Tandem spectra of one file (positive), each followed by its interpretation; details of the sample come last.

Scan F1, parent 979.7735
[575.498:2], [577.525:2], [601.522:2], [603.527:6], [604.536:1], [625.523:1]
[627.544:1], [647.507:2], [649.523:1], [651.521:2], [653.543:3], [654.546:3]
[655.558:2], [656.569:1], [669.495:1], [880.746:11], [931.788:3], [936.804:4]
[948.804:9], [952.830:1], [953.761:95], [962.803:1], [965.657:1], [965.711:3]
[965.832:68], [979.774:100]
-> Ion formula probably C63H104NaO6+. Retention 10.3 min.

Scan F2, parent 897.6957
[261.222:4], [263.236:4], [337.276:4], [595.470:6], [597.488:92], [598.492:21]
[599.501:100] C37H68NaO4+, [600.502:41], [601.510:27], [602.515:18], [623.502:4], [862.730:4]
[877.727:22], [879.732:4], [880.740:42], [894.752:20], [894.912:4]
-> Ion formula probably C57H94NaO6+. Retention 9.8 min.

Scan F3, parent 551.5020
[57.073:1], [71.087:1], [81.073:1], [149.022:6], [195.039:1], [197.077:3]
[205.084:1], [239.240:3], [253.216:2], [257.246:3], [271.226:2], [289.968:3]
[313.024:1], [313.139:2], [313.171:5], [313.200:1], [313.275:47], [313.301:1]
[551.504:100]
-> Ranked ion formulas (unconfirmed): C35H67O4+, score 0.16. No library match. Retention 8.8 min.

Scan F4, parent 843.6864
[184.073:2], [239.236:1], [545.458:2], [551.503:100] C35H67O4+, [573.481:2], [801.594:1]
[801.693:63], [843.683:39] precursor
-> Ion formula probably C51H96KO6+. Retention 10.3 min.

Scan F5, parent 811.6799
[184.073:14] C9H12O4+•, [185.077:1], [263.235:1], [311.259:1], [313.277:2], [507.439:5]
[509.456:20], [519.439:3], [521.453:3], [523.475:4] C33H63O4+, [533.456:26], [535.473:16] C34H63O4+
[537.495:4], [547.474:22] C35H63O4+, [549.484:22] C33H66NaO4+, [551.502:3], [561.489:19], [563.505:4] C36H67O4+
[575.501:11] C35H68NaO4+, [577.517:4], [577.540:1], [589.510:2], [603.536:2], [617.182:2]
[618.003:2], [713.545:2], [781.618:2], [781.655:1], [781.711:3], [806.568:32]
[806.724:100], [811.678:49] precursor
-> The ion is C50H92NaO6+. Likely class: Glycerolipids. This ion alone may not settle the call. Retention 10.0 min.

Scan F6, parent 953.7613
[575.501:2], [599.504:6], [601.518:8], [623.501:1], [627.530:1] C39H72NaO4+, [649.521:6]
[651.535:11], [673.516:1], [931.777:6], [948.804:13], [950.734:1], [953.754:100] precursor
-> Ion formula probably C61H102NaO6+. Likely class: Glycerolipids. Retention 10.1 min.

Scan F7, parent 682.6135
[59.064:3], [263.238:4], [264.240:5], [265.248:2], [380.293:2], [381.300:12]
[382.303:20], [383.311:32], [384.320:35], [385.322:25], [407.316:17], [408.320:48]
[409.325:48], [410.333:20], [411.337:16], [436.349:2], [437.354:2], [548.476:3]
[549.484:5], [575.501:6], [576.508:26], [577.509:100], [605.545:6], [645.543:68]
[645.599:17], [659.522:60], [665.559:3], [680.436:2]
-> Ion formula probably C45H80NO3+. This spectrum alone may not be enough to confirm it. Some main peaks are unassigned, so the spectrum may be mixed. Retention 8.4 min.

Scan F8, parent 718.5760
[184.073:10] C5H15NO4P+, [203.180:1], [217.194:1], [239.241:1], [257.243:1], [289.253:1]
[297.260:2], [308.331:1], [313.243:1], [313.274:57] C19H37O3+, [315.269:5] C22H35O+, [321.312:1]
[327.292:4], [337.274:3] C21H37O3+, [339.290:11] C21H39O3+, [341.309:3], [363.290:7] C23H39O3+, [365.296:1]
[367.325:2], [378.275:1], [389.307:17] C25H41O3+, [392.287:2], [406.309:17] C21H45NO4P+, [436.285:2]
[551.505:13] C35H67O4+, [577.556:9] C38H73O3+, [586.544:2], [603.534:5] C39H71O4+, [614.478:1], [627.537:36]
[643.522:1], [645.548:42], [662.573:52], [700.560:2], [716.321:1], [718.575:100] precursor
-> Ion formula probably C40H81NO7P+. Likely class: Glycerophospholipids. Retention 7.9 min.

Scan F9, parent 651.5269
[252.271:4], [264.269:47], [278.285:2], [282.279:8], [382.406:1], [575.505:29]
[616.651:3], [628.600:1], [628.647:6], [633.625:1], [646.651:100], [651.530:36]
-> Reads as inorganic or metal-containing ion. Retention 9.0 min.

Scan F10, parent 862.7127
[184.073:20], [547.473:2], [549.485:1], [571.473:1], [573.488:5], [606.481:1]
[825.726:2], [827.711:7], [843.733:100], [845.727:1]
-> Ion formula probably C50H97NNaO8+. This ion alone may not settle the call. Some main peaks are unassigned, so the spectrum may be mixed. Retention 8.8 min.

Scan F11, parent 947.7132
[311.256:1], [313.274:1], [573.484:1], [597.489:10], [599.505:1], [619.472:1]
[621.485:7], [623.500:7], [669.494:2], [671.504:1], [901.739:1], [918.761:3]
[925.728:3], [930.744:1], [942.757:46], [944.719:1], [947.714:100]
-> Ion formula probably C61H96NaO6+. Retention 9.8 min.

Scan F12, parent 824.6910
[184.074:4] C5H15NO4P+, [264.268:3] C18H34N+, [383.308:1], [431.318:1], [580.534:1], [599.488:1]
[603.556:1], [604.544:6] C35H75NO4P+, [630.619:1], [632.627:1], [641.601:2], [641.623:1]
[644.633:6] C43H82NO2+, [646.642:1], [661.521:1], [662.648:2], [685.536:19], [687.555:2]
[704.534:1], [704.586:7], [719.323:1], [721.476:2], [721.522:6], [721.610:58] C44H84NO4P+•
[745.425:1], [745.498:1], [745.583:16], [765.488:1], [765.595:3], [765.668:1]
[766.531:1], [766.579:2], [789.650:1], [806.547:1], [822.032:1], [824.679:100]
-> Ion formula probably C49H95NO6P+. This ion alone may not settle the call. Retention 8.5 min.

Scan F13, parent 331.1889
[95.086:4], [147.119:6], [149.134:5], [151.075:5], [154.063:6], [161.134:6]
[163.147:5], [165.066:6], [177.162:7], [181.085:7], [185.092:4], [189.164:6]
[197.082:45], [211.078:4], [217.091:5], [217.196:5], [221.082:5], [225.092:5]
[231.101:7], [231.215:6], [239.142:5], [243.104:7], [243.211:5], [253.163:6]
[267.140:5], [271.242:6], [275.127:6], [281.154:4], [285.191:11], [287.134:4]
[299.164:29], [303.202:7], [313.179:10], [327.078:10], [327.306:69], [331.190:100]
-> Ion formula probably C20H27O4+. This scan alone may not settle the call. Retention 9.5 min.

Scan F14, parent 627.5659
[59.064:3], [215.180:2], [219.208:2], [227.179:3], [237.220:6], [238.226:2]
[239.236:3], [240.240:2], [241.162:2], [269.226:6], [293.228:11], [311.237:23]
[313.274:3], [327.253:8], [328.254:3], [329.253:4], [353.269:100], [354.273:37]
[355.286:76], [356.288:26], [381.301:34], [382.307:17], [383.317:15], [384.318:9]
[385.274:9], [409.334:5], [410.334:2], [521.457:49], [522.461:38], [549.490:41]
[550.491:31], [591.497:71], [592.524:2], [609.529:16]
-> Ion formula probably C37H75N2O5+. This ion alone may not settle the call. Retention 7.9 min.

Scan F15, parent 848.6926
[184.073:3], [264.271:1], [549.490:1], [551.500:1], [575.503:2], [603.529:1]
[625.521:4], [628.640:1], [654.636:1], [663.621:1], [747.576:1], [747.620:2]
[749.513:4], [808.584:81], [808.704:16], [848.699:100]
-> Ion formula probably C49H95NNaO8+. This ion alone may not settle the call. Retention 8.6 min.

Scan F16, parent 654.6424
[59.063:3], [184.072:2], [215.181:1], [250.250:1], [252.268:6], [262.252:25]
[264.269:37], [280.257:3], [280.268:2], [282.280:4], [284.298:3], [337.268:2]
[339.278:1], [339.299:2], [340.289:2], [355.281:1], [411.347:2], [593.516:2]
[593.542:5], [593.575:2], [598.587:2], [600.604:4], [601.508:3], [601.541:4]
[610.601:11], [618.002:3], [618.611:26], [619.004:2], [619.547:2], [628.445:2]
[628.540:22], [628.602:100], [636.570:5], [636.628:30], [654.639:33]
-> Ion formula probably C41H84NO4+. Some main peaks are unassigned, so the spectrum may be mixed. Retention 8.1 min.

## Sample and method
Organism: Rattus norvegicus
Preparation in this study: Lipid extraction from supraspinatus muscle.
Sample: health: rotator cuff tear; material: supraspinatus muscle; time: 30 days after surgery; setting: left shoulder
Project: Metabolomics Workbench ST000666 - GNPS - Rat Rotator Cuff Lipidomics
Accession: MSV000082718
